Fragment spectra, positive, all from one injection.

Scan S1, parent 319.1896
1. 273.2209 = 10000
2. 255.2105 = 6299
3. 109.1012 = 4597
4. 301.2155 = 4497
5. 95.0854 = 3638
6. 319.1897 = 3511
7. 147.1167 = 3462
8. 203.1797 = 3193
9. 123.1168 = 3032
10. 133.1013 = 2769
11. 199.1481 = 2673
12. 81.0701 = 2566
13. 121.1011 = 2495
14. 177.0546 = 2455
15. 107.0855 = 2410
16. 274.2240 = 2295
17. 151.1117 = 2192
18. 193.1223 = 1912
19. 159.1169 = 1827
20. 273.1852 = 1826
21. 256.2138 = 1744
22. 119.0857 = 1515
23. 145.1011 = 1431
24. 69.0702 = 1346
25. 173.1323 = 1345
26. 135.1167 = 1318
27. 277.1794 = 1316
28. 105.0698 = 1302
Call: The ion is C19H27O4+. Eluted at 232 s.
Peak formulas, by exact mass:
  69.0702: C5H9+
  81.0701: C6H9+
  95.0854: C7H11+
  105.0698: C8H9+
  107.0855: C8H11+
  109.1012: C8H13+
  119.0857: C9H11+
  121.1011: C9H13+ (C10H14O4 lost)
  123.1168: C9H15+ (C10H12O4 lost)
  133.1013: C10H13+ (C9H14O4 lost)
  135.1167: C10H15+ (C9H12O4 lost)
  145.1011: C11H13+ (C8H14O4 lost)
  147.1167: C11H15+ (C8H12O4 lost)
  151.1117: C10H15O+ (C9H12O3 lost)
  159.1169: C12H15+ (C7H12O4 lost)
  173.1323: C13H17+ (C6H10O4 lost)
  177.0546: C10H9O3+ (C9H18O lost)
  193.1223: C12H17O2+ (C7H10O2 lost)
  199.1481: C15H19+ (C4H8O4 lost)
  203.1797: C15H23+ (C4H4O4 lost)
  273.1852: C18H25O2+ (CH2O2 lost)
  277.1794: C17H25O3+ (C2H2O lost)
  319.1897: precursor

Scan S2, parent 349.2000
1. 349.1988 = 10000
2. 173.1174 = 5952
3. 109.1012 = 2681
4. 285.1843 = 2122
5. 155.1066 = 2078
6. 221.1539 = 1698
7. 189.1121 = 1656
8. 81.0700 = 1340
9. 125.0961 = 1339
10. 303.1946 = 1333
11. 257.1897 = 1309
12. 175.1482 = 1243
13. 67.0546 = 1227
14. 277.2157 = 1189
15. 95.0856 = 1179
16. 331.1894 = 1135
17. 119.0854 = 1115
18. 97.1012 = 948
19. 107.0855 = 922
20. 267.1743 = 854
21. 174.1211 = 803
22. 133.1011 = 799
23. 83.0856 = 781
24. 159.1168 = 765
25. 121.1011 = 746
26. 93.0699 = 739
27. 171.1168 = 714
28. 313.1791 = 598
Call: The ion is C20H29O5+. A better scan would help confirm this. Eluted at 232 s.
Peak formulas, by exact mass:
  67.0546: C5H7+
  81.0700: C6H9+
  83.0856: C6H11+
  93.0699: C7H9+
  95.0856: C7H11+
  97.1012: C7H13+
  107.0855: C8H11+
  109.1012: C8H13+
  119.0854: C9H11+
  121.1011: C9H13+
  125.0961: C8H13O+
  133.1011: C10H13+
  155.1066: C9H15O2+ (C11H14O3 lost)
  159.1168: C12H15+ (C8H14O5 lost)
  171.1168: C13H15+ (C7H14O5 lost)
  173.1174: C9H17O3+ (C11H12O2 lost)
  175.1482: C13H19+ (C7H10O5 lost)
  189.1121: C9H17O4+ (C11H12O lost)
  221.1539: C14H21O2+ (C6H8O3 lost)
  257.1897: C18H25O+ (C2H4O4 lost)
  267.1743: C19H23O+ (CH6O4 lost)
  277.2157: C18H29O2+ (C2O3 lost)
  285.1843: C19H25O2+ (CH2O2 + H2O lost)
  303.1946: C19H27O3+ (CH2O2 lost)
  313.1791: C20H25O3+ (2 H2O lost)
  331.1894: C20H27O4+ (H2O lost)
  349.1988: precursor

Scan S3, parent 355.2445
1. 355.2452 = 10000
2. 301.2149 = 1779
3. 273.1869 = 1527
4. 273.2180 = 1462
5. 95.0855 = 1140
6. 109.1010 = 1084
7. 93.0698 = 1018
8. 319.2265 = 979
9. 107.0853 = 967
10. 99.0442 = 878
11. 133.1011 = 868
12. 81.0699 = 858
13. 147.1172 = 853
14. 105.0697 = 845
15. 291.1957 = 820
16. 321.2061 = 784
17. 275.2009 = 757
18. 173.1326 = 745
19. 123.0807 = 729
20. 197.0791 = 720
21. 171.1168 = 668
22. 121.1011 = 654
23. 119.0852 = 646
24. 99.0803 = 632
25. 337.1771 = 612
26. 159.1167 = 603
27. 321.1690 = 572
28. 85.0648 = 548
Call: Low-mass fragments fit 173.1326 C13H17+, 171.1168 C13H15+, 159.1167 C12H15+, 147.1172 C11H15+, 133.1011 C10H13+, 123.0807 C8H11O+, 121.1011 C9H13+, 119.0852 C9H11+, 109.1010 C8H13+, 107.0853 C8H11+, 105.0697 C8H9+, 99.0442 C5H7O2+, 95.0855 C7H11+, 93.0698 C7H9+, 85.0648 C5H9O+, 81.0699 C6H9+. Formula: undetermined. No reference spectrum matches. Eluted at 234 s.

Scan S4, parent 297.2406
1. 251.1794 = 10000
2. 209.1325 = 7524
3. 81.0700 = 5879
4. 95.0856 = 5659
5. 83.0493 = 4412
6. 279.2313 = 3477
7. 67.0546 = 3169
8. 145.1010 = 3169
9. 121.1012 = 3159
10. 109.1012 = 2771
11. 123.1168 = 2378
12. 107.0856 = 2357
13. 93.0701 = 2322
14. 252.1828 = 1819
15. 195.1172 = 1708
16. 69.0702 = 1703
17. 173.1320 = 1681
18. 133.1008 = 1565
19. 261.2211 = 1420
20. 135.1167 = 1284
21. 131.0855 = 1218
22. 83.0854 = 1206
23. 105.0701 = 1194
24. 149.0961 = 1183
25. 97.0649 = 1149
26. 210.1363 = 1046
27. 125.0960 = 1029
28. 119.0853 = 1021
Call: The ion is C18H33O3+. Eluted at 234 s.
Peak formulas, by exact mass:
  67.0546: C5H7+
  69.0702: C5H9+
  81.0700: C6H9+
  83.0493: C5H7O+
  83.0854: C6H11+
  93.0701: C7H9+
  95.0856: C7H11+
  97.0649: C6H9O+
  105.0701: C8H9+ (C10H24O3 lost)
  107.0856: C8H11+ (C10H22O3 lost)
  109.1012: C8H13+ (C10H20O3 lost)
  119.0853: C9H11+ (C9H22O3 lost)
  121.1012: C9H13+ (C9H20O3 lost)
  123.1168: C9H15+ (C9H18O3 lost)
  125.0960: C8H13O+ (C10H20O2 lost)
  131.0855: C10H11+ (C8H22O3 lost)
  133.1008: C10H13+ (C8H20O3 lost)
  135.1167: C10H15+ (C8H18O3 lost)
  145.1010: C11H13+ (C7H20O3 lost)
  149.0961: C10H13O+ (C8H20O2 lost)
  261.2211: C18H29O+ (2 H2O lost)
  279.2313: C18H31O2+ (H2O lost)

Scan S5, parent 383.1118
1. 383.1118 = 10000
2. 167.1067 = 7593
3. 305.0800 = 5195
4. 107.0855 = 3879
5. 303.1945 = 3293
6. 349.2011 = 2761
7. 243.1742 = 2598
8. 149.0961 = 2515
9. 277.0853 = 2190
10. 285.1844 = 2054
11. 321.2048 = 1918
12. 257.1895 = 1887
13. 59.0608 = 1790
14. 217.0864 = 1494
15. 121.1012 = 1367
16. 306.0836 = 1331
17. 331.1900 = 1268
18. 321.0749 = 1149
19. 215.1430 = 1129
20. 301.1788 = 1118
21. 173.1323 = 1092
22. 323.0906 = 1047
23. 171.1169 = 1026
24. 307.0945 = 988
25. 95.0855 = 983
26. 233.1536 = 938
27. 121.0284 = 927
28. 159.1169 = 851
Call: Ion C21H19O7+, likely [M+H]+ of C21H18O7; structure open. Eluted at 234 s.

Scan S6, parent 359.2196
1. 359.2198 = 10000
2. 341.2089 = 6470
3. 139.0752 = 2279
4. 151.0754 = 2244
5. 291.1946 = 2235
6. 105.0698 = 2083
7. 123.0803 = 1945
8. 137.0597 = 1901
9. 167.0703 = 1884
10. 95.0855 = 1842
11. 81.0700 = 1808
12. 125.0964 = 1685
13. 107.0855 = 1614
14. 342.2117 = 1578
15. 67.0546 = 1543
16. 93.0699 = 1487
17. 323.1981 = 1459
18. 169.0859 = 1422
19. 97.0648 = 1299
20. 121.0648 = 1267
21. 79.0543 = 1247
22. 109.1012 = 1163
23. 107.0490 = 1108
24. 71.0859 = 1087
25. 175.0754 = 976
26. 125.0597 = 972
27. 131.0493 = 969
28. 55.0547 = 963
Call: Ion C20H32NaO4+, likely [M+Na]+ of C20H32O4; structure open. A better scan would help confirm this. Eluted at 234 s.
Peak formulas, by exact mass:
  55.0547: C4H7+
  67.0546: C5H7+
  71.0859: C5H11+
  79.0543: C6H7+
  81.0700: C6H9+
  93.0699: C7H9+
  95.0855: C7H11+
  97.0648: C6H9O+
  105.0698: C8H9+
  107.0490: C7H7O+
  107.0855: C8H11+
  109.1012: C8H13+
  121.0648: C8H9O+
  123.0803: C8H11O+
  125.0597: C7H9O2+
  125.0964: C8H13O+
  131.0493: C9H7O+
  139.0752: C8H11O2+
  151.0754: C9H11O2+
  167.0703: C9H11O3+ (C11H21NaO lost)
  169.0859: C9H13O3+ (C11H19NaO lost)
  175.0754: C11H11O2+ (C9H21NaO2 lost)
  291.1946: C18H27O3+ (C2H5NaO lost)
  341.2089: C20H30NaO3+ (H2O lost)
  359.2198: precursor

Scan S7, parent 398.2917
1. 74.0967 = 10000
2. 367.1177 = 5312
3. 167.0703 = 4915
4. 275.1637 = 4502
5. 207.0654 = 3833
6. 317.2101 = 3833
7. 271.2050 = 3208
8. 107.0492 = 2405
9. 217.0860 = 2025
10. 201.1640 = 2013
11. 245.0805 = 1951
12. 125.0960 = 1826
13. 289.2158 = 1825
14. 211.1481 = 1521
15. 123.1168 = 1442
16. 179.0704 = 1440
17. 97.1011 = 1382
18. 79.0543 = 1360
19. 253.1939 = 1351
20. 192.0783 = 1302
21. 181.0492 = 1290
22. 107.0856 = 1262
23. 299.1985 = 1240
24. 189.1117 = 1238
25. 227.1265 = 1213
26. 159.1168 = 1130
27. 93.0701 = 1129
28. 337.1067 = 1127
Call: Low-mass fragments fit 159.1168 C12H15+, 123.1168 C9H15+, 107.0856 C8H11+, 107.0492 C7H7O+, 97.1011 C7H13+, 93.0701 C7H9+, 79.0543 C6H7+, 74.0967 C4H12N+. Formula: undetermined. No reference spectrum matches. Eluted at 235 s.

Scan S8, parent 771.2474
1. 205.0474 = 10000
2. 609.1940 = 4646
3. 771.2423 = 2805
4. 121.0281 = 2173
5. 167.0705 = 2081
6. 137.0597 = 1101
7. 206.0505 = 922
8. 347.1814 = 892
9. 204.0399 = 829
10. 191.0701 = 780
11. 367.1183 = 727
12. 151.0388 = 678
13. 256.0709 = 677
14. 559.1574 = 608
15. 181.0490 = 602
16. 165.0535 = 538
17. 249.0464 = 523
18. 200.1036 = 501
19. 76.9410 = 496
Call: Tentative composition C36H44NaO17+. Another ion of the same compound would help confirm this. Eluted at 236 s.
Peak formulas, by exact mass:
  121.0281: C7H5O2+
  151.0388: C8H7O3+
  167.0705: C9H11O3+
  181.0490: C9H9O4+
  191.0701: C11H11O3+
  205.0474: C9H10NaO4+
  249.0464: C5H13O11+
  347.1814: C18H28NaO5+
  367.1183: C21H19O6+
  559.1574: C29H28NaO10+
  609.1940: C30H34NaO12+ (C6H10O5 lost)
  771.2423: precursor

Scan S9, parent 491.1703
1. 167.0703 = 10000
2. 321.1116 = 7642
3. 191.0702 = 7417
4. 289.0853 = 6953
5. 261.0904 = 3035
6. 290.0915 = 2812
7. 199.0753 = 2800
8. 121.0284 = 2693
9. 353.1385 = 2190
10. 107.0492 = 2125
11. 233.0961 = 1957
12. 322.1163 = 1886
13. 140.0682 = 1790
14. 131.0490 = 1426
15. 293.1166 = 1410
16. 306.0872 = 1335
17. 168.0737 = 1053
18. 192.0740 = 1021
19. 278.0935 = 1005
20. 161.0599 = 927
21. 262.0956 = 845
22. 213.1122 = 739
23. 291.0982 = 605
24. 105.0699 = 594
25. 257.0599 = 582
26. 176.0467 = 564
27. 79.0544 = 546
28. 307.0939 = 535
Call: Ion C28H27O8+, likely [M+H]+ of C28H26O8; structure open. Class: 2-arylbenzofuran flavonoids. Eluted at 236 s.
Peak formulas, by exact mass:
  79.0544: C6H7+
  105.0699: C8H9+
  107.0492: C7H7O+
  121.0284: C7H5O2+
  131.0490: C9H7O+
  161.0599: C10H9O2+
  167.0703: C9H11O3+
  191.0702: C11H11O3+
  199.0753: C13H11O2+
  213.1122: C11H17O4+
  233.0961: C17H13O+
  261.0904: C18H13O2+
  278.0935: C18H14O3+•
  289.0853: C19H13O3+
  293.1166: C19H17O3+ (C9H10O5 lost)
  306.0872: C19H14O4+•
  321.1116: C20H17O4+ (C8H10O4 lost)
  353.1385: C21H21O5+ (C7H6O3 lost)

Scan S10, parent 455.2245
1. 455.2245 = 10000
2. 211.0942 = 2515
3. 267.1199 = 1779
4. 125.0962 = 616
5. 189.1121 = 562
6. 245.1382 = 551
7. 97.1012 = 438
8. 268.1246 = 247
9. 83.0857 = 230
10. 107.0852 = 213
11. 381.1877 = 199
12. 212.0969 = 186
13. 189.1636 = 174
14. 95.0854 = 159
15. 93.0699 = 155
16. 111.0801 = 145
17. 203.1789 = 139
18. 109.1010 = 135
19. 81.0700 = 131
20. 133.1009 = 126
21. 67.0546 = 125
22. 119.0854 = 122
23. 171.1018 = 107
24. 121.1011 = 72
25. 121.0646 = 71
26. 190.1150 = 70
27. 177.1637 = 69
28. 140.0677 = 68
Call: Tentative composition C21H36NaO9+. Eluted at 237 s.
Peak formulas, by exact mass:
  67.0546: C5H7+
  81.0700: C6H9+
  83.0857: C6H11+
  93.0699: C7H9+
  95.0854: C7H11+
  97.1012: C7H13+
  107.0852: C8H11+
  109.1010: C8H13+
  111.0801: C7H11O+
  119.0854: C9H11+
  125.0962: C8H13O+
  133.1009: C10H13+
  171.1018: C9H15O3+
  189.1121: C9H17O4+
  189.1636: C14H21+
  203.1789: C15H23+
  211.0942: C9H16NaO4+
  245.1382: C12H21O5+
  267.1199: C12H20NaO5+ (C9H16O4 lost)
  381.1877: C18H30NaO7+ (C3H6O2 lost)
  455.2245: precursor

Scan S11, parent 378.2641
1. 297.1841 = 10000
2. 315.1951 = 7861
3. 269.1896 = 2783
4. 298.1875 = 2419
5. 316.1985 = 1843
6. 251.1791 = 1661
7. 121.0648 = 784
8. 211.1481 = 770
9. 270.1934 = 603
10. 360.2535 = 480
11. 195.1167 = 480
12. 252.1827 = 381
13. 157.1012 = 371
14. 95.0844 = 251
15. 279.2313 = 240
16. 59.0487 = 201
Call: Ion C22H36NO4+, likely [M+NH4]+ of C22H32O4; structure open. Class: Prenol lipids. Eluted at 237 s.
Peak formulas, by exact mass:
  121.0648: C8H9O+
  195.1167: C15H15+ (C7H21NO4 lost)
  251.1791: C19H23+ (C3H13NO4 lost)
  269.1896: C19H25O+ (C3H11NO3 lost)
  297.1841: C20H25O2+ (C2H11NO2 lost)
  315.1951: C20H27O3+ (C2H9NO lost)
  360.2535: C22H34NO3+ (H2O lost)

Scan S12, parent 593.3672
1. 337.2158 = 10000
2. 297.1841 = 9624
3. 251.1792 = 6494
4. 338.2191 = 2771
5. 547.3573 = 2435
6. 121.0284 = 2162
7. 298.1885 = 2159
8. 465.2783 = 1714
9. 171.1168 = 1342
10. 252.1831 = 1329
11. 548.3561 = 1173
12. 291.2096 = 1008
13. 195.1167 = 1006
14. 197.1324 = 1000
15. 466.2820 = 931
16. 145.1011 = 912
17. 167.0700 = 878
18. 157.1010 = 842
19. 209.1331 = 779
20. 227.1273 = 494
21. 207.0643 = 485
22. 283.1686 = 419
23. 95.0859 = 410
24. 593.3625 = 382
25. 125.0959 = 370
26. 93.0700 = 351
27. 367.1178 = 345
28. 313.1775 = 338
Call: Low-mass fragments fit 171.1168 C13H15+, 157.1010 C12H13+, 145.1011 C11H13+. Formula: undetermined. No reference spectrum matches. Eluted at 238 s.

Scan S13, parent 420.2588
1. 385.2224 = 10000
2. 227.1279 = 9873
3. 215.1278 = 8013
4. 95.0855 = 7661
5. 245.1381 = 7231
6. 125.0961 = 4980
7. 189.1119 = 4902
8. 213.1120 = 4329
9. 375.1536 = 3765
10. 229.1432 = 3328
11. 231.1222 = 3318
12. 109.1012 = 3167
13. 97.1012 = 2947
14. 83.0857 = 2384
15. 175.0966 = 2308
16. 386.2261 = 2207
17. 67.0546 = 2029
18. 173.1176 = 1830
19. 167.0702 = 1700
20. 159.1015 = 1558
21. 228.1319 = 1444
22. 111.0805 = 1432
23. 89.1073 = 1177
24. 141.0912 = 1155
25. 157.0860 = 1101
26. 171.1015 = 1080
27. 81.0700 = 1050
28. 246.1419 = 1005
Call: Tentative composition C20H38NO8+. Eluted at 239 s.
Peak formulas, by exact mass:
  67.0546: C5H7+
  81.0700: C6H9+
  83.0857: C6H11+
  95.0855: C7H11+
  97.1012: C7H13+
  109.1012: C8H13+
  111.0805: C7H11O+
  125.0961: C8H13O+
  141.0912: C8H13O2+
  157.0860: C8H13O3+
  159.1015: C8H15O3+
  167.0702: C9H11O3+
  171.1015: C9H15O3+
  173.1176: C9H17O3+
  175.0966: C8H15O4+
  189.1119: C9H17O4+
  213.1120: C11H17O4+
  215.1278: C11H19O4+
  227.1279: C12H19O4+ (C8H19NO4 lost)
  229.1432: C12H21O4+ (C8H17NO4 lost)
  231.1222: C11H19O5+ (C9H19NO3 lost)
  245.1381: C12H21O5+ (C8H17NO3 lost)
  385.2224: C20H33O7+ (H2O + NH3 lost)

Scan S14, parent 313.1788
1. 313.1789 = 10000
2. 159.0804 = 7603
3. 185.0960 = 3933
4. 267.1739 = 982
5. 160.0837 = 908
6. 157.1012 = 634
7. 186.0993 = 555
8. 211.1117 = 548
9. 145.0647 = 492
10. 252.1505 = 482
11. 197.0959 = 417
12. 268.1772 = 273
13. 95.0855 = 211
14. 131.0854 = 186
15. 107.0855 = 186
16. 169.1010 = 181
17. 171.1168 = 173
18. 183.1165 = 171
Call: Ion C20H25O3+, likely [M+H]+ of C20H24O3; structure open. Class: Prenol lipids. Eluted at 239 s.
Peak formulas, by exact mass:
  145.0647: C10H9O+ (C10H16O2 lost)
  157.1012: C12H13+ (C8H12O3 lost)
  159.0804: C11H11O+ (C9H14O2 lost)
  185.0960: C13H13O+ (C7H12O2 lost)
  197.0959: C14H13O+ (C6H12O2 lost)
  211.1117: C15H15O+ (C5H10O2 lost)
  267.1739: C19H23O+ (CH2O2 lost)
  313.1789: precursor
Possible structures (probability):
  C=C(C)c1ccc2c(c1)C(=O)CC1C(C)(C(=O)O)CCCC21C as [M+H]+ (in silico): 0.09
  15-Hydroxy-7-oxodehydroabietic acid, CC(C)(O)c1ccc2c(c1)C(=O)CC1C(C)(C(=O)O)CCCC21C as [M+H-H2O]+: 0.08
  something else: 0.83

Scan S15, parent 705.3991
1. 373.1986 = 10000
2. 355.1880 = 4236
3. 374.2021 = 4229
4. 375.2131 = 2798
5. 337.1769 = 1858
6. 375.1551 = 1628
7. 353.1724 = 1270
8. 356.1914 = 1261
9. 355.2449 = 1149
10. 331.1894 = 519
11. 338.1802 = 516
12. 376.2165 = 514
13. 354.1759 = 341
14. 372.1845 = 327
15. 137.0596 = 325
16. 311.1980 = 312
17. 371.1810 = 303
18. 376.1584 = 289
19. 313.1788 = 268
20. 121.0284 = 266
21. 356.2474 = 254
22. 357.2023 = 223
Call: Formula candidates: C34H61N2O11S+, score 0.08. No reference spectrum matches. Eluted at 239 s.

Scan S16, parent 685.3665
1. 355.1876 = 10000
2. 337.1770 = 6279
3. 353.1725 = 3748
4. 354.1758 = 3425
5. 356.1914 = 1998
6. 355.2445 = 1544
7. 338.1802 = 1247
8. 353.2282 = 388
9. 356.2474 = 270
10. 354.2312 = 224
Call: Tentative composition C28H63O14P2+. Another ion of the same compound would help confirm this. Eluted at 239 s.
Peak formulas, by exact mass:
  337.1770: C15H30O6P+
  353.1725: C15H30O7P+
  355.1876: C15H32O7P+

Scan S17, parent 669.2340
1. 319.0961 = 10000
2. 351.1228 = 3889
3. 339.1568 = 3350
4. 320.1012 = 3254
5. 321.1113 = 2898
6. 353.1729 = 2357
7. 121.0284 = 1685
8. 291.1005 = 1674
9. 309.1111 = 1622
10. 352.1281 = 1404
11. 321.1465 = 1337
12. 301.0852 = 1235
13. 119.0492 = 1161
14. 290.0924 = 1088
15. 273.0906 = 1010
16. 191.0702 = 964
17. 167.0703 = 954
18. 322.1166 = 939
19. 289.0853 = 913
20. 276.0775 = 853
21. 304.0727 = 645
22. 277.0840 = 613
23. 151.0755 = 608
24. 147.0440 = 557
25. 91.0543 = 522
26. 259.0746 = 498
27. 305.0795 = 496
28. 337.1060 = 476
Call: Tentative composition C38H37O11+. Eluted at 240 s.
Peak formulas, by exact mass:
  91.0543: C7H7+
  119.0492: C8H7O+
  121.0284: C7H5O2+
  147.0440: C9H7O2+
  151.0755: C9H11O2+
  167.0703: C9H11O3+
  191.0702: C11H11O3+
  259.0746: C18H11O2+
  273.0906: C19H13O2+
  289.0853: C19H13O3+
  290.0924: C19H14O3+•
  291.1005: C19H15O3+
  301.0852: C20H13O3+
  305.0795: C19H13O4+
  309.1111: C19H17O4+
  319.0961: C20H15O4+
  321.1113: C20H17O4+
  337.1060: C20H17O5+
  351.1228: C21H19O5+
  353.1729: C22H25O4+

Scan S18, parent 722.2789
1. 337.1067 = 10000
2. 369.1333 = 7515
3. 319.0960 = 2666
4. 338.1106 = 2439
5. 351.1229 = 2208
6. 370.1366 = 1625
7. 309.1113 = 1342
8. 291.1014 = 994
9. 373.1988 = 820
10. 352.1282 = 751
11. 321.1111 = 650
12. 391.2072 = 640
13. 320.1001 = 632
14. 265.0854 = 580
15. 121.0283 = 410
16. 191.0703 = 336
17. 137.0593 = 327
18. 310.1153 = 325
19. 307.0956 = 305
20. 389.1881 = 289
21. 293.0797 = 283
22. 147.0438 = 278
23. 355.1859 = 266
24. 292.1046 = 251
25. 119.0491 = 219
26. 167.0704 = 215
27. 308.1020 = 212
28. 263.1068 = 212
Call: Tentative composition C38H44NO13+. Eluted at 240 s.
Peak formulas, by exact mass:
  121.0283: C7H5O2+
  265.0854: C17H13O3+
  291.1014: C19H15O3+
  309.1113: C19H17O4+
  319.0960: C20H15O4+
  321.1111: C20H17O4+
  337.1067: C20H17O5+
  351.1229: C21H19O5+
  369.1333: C21H21O6+
  373.1988: C22H29O5+
  391.2072: C29H27O+

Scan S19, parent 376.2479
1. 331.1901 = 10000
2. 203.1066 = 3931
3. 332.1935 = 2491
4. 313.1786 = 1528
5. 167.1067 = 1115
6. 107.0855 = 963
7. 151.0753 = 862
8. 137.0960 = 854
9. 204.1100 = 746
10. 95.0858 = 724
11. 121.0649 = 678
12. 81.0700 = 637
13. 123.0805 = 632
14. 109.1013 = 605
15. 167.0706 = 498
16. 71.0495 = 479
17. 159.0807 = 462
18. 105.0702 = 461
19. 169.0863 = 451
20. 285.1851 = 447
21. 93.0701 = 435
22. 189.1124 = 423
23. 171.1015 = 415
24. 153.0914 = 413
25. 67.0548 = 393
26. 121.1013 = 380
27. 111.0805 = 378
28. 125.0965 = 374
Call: Ion C22H34NO4+, likely [M+NH4]+ of C22H30O4; structure open. A better scan would help confirm this. Eluted at 240 s.
Peak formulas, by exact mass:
  71.0495: C4H7O+
  81.0700: C6H9+
  93.0701: C7H9+
  95.0858: C7H11+
  105.0702: C8H9+
  107.0855: C8H11+
  109.1013: C8H13+
  121.0649: C8H9O+
  123.0805: C8H11O+
  137.0960: C9H13O+
  151.0753: C9H11O2+
  153.0914: C9H13O2+
  159.0807: C11H11O+
  167.0706: C9H11O3+
  167.1067: C10H15O2+
  169.0863: C9H13O3+
  171.1015: C9H15O3+
  189.1124: C9H17O4+ (C13H17N lost)
  203.1066: C13H15O2+ (C9H19NO2 lost)
  285.1851: C19H25O2+ (C3H9NO2 lost)
  313.1786: C20H25O3+ (C2H9NO lost)
  331.1901: C20H27O4+ (C2H7N lost)

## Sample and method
Organism: Mus musculus
MS platform: Q Exactive
Study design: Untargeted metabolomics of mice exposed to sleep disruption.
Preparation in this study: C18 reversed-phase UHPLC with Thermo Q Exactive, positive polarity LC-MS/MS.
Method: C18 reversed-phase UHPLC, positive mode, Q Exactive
Treatment: sleep disruption (group not specified)
Strain: C57BL/6N
Project: ONR MouseStudy
MassIVE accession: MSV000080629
